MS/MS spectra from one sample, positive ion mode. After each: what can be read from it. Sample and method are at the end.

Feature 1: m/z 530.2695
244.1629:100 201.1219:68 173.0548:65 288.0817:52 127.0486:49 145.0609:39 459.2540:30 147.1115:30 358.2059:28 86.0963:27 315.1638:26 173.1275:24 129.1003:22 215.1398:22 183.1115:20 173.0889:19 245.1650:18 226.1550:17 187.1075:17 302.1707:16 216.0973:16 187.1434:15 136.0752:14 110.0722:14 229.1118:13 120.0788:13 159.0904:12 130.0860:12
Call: Fragments with one fitting formula: 136.0752 C8H10NO+, 130.0860 C6H12NO2+, 127.0486 C5H7N2O2+, 86.0963 C5H12N+. Observed at 2.6 min.

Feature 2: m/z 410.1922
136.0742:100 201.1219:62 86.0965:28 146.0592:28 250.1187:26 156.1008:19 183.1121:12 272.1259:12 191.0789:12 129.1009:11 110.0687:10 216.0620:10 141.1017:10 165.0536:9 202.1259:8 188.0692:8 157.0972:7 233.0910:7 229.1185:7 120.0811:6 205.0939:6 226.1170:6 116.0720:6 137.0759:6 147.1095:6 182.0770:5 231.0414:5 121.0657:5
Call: Ion C19H28N3O7+, likely [M+H]+ of C19H27N3O7; structure open. Class: Polypeptides. Estimated probability 0.90. Observed at 2.6 min.
Structure candidates for C19H27N3O7 [M+H]+, most likely first: Asp-Leu-Tyr, CC(C)CC(NC(=O)C(N)CC(=O)O)C(=O)NC(Cc1ccc(O)cc1)C(=O)O 30% | Asp-Ile-Tyr, CCC(C)C(NC(=O)C(N)CC(=O)O)C(=O)NC(Cc1ccc(O)cc1)C(=O)O 7% | not listed 63%
Peak formulas, by exact mass: 86.0965 C5H12N+ | 129.1009 C6H13N2O+ | 136.0742 C8H10NO+ | 141.1017 C7H13N2O+ | 146.0592 C9H8NO+ | 156.1008 C8H14NO2+ | 165.0536 C9H9O3+ | 183.1121 C9H15N2O2+ | 188.0692 C11H10NO2+ | 191.0789 C10H11N2O2+ | 201.1219 C9H17N2O3+ | 216.0620 C9H12O6+• | 226.1170 C10H16N3O3+ | 233.0910 C12H13N2O3+ | 250.1187 C14H18O4+• | 272.1259 C16H18NO3+

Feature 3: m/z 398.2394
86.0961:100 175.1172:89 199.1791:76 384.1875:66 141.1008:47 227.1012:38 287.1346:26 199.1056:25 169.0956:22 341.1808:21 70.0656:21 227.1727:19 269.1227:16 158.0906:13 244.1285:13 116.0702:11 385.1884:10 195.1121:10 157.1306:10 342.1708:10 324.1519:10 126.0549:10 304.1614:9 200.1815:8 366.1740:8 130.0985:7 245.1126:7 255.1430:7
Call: Fragments with one fitting formula: 158.0906 C6H12N3O2+, 126.0549 C6H8NO2+, 116.0702 C5H10NO2+, 86.0961 C5H12N+, 70.0656 C4H8N+. Observed at 2.7 min.

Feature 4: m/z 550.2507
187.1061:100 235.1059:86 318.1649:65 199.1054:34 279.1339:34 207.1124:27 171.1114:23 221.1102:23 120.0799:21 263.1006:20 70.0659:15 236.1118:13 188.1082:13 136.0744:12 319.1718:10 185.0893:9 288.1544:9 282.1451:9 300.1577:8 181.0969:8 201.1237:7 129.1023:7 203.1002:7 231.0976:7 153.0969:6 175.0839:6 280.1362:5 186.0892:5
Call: Ion C25H36N5O9+, likely [M+H]+ of C25H35N5O9; structure open. Class: Polypeptides. A better scan would help confirm this. Estimated probability 0.90. Observed at 2.7 min.
Structure candidates for C25H35N5O9 [M+H]+, most likely first: CC(NC(=O)C1CCCN1C(=O)C(NC(=O)C(Cc1ccccc1)NC(=O)C(N)CC(=O)O)C(C)O)C(=O)O (in silico) 19% | not listed 81%
Peak formulas, by exact mass: 129.1023 C6H13N2O+ | 136.0744 C8H10NO+ | 171.1114 C8H15N2O2+ | 181.0969 C9H13N2O2+ | 186.0892 C12H12NO+ | 187.1061 C8H15N2O3+ | 199.1054 C9H15N2O3+ | 203.1002 C8H15N2O4+ | 207.1124 C11H15N2O2+ | 235.1059 C12H15N2O3+ | 263.1006 C13H15N2O4+ | 300.1577 C18H22NO3+

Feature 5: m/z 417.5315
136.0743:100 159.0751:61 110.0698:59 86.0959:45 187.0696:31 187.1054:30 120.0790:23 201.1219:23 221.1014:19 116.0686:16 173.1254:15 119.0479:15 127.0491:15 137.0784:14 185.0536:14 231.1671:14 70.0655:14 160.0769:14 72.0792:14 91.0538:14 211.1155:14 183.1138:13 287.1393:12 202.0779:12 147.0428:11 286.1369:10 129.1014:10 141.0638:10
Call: Fragments with one fitting formula: 116.0686 C5H10NO2+, 110.0698 C5H8N3+, 91.0538 C7H7+, 86.0959 C5H12N+, 72.0792 C4H10N+, 70.0655 C4H8N+. Observed at 2.7 min.

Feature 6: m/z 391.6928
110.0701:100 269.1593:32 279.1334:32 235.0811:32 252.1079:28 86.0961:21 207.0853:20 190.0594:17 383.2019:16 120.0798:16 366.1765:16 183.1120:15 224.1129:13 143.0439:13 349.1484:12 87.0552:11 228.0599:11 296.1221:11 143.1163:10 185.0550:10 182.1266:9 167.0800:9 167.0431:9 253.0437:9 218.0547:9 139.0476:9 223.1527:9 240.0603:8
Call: Fragments with one fitting formula: 87.0552 C3H7N2O+, 86.0961 C5H12N+. Observed at 2.7 min.

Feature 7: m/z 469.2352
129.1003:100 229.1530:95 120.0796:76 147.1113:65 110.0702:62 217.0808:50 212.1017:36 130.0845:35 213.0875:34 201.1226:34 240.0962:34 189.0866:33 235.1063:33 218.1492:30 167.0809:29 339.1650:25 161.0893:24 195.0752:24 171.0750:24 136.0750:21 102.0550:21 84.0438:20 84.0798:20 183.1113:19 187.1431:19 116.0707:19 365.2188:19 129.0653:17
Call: Fragments with one fitting formula: 147.1113 C6H15N2O2+, 116.0707 C5H10NO2+, 102.0550 C4H8NO2+, 84.0798 C5H10N+, 84.0438 C4H6NO+. Observed at 2.7 min.

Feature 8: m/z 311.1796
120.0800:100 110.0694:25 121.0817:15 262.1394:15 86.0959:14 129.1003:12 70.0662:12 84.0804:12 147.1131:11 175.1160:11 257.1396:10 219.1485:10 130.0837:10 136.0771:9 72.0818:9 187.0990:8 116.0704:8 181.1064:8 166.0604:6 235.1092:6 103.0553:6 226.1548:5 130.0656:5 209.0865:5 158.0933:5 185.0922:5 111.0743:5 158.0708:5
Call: Fragments with one fitting formula: 116.0704 C5H10NO2+, 86.0959 C5H12N+, 84.0804 C5H10N+. Observed at 2.7 min.

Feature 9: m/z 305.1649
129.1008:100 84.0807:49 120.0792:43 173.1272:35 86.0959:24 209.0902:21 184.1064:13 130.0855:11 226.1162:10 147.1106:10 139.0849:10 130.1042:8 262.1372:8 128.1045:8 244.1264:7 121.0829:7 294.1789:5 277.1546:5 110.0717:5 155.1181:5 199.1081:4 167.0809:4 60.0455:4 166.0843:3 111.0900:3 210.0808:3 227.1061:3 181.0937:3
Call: Fragments with one fitting formula: 147.1106 C6H15N2O2+, 86.0959 C5H12N+, 84.0807 C5H10N+. Observed at 2.7 min.

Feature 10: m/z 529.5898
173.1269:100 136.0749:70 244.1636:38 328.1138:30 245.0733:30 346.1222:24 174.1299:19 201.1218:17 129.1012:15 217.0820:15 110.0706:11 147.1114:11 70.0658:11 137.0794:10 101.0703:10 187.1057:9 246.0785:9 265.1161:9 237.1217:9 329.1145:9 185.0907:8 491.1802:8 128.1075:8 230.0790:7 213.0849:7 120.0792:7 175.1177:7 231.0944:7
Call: Fragments with one fitting formula: 101.0703 C4H9N2O+. Observed at 2.8 min.

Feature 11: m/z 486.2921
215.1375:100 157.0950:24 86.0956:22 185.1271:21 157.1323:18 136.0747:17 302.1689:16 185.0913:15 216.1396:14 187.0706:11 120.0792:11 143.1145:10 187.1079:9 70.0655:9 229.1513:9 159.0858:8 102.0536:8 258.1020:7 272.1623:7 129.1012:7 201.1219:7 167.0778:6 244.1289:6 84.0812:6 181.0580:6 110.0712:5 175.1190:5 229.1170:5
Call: Ion C22H40N5O7+, likely [M+H]+ of C22H39N5O7; structure open. Class: Polypeptides. Estimated probability 0.85. Observed at 2.8 min.
Peak formulas, by exact mass: 70.0655 C4H8N+ | 84.0812 C5H10N+ | 86.0956 C5H12N+ | 102.0536 C4H8NO2+ | 110.0712 C5H8N3+ | 129.1012 C6H13N2O+ | 136.0747 C8H10NO+ | 157.0950 C7H13N2O2+ | 157.1323 C8H17N2O+ | 159.0858 C5H11N4O2+ | 185.0913 C8H13N2O3+ | 185.1271 C9H17N2O2+ | 187.0706 C7H11N2O4+ | 201.1219 C9H17N2O3+ | 215.1375 C10H19N2O3+ | 229.1170 C10H17N2O4+ | 302.1689 C13H24N3O5+

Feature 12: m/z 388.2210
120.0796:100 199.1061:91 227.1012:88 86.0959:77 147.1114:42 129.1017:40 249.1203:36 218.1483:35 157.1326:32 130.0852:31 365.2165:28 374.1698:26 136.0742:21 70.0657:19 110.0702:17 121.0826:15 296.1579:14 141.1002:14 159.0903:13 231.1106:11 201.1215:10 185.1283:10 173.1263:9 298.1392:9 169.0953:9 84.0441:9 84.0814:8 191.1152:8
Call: Fragments with one fitting formula: 159.0903 C10H11N2+, 129.1017 C6H13N2O+, 86.0959 C5H12N+, 84.0441 C4H6NO+, 70.0657 C4H8N+. Observed at 2.8 min.

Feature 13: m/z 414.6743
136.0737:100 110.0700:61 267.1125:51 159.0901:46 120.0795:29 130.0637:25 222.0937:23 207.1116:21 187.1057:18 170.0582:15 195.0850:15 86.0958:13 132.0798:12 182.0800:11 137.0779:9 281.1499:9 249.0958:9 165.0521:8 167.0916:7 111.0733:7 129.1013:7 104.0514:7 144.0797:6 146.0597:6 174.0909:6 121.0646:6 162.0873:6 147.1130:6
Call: Fragments with one fitting formula: 159.0901 C10H11N2+, 144.0797 C10H10N+, 132.0798 C9H10N+, 130.0637 C9H8N+, 121.0646 C8H9O+, 86.0958 C5H12N+. Observed at 2.8 min.

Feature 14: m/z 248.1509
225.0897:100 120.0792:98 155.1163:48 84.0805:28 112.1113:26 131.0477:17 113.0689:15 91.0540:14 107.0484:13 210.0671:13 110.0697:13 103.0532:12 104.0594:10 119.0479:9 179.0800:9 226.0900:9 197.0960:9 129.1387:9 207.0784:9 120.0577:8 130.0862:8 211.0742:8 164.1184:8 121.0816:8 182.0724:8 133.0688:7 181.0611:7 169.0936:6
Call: Fragments with one fitting formula: 130.0862 C6H12NO2+, 129.1387 C7H17N2+, 112.1113 C7H14N+, 84.0805 C5H10N+. Observed at 2.8 min.

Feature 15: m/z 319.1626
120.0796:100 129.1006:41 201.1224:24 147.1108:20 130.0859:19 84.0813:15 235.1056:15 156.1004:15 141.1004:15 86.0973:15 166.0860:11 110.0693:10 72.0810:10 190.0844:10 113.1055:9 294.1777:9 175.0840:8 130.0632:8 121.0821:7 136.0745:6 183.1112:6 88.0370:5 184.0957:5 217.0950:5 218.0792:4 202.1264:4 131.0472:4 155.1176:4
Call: Tentative composition C17H23N2O4+. Another ion of the same compound would help confirm this. Estimated probability 0.66. Observed at 2.8 min.
Peak formulas, by exact mass: 72.0810 C4H10N+ | 84.0813 C5H10N+ | 113.1055 C6H13N2+ | 129.1006 C6H13N2O+ | 130.0632 C9H8N+ | 130.0859 C6H12NO2+ | 136.0745 C8H10NO+ | 141.1004 C7H13N2O+ | 147.1108 C6H15N2O2+ | 156.1004 C8H14NO2+ | 166.0860 C9H12NO2+ | 175.0840 C10H11N2O+ | 183.1112 C9H15N2O2+ | 184.0957 C9H14NO3+ | 190.0844 C11H12NO2+ | 201.1224 C9H17N2O3+ | 217.0950 C12H13N2O2+ | 235.1056 C12H15N2O3+ loss of C5H8O

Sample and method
Organism or sample type: Mus musculus
Instrument: impact
Study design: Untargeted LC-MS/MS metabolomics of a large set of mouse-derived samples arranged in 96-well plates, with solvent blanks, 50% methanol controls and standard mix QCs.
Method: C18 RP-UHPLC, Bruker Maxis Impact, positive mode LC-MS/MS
